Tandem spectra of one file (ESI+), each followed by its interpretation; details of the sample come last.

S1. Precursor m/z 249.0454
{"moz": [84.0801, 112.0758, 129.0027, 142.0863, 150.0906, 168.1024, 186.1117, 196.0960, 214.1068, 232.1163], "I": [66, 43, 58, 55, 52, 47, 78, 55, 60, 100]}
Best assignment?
No annotation. Eluted at 0.2 min.

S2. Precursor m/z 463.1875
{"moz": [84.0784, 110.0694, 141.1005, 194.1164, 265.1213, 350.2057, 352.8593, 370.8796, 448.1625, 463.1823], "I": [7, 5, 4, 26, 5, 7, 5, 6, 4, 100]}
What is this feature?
Tentative composition C24H28N2NaO6+. This scan alone may not settle the call. Eluted at 4.0 min.
Annotated peaks: 463.1823: C24H28N2NaO6+ precursor; 350.2057: C23H28NO2+

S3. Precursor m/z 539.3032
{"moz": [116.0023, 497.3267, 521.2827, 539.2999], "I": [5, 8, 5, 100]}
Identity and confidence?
Tentative composition C30H44NaO7+. Eluted at 5.3 min.

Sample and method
Sample origin: Mus musculus
MS platform: maXis
Sample: treatment: control virus (no DREADD) with C21; genotype: TH-Cre; material: feces; time: day 9 of C21
Keywords: mouse, enteric nervous system
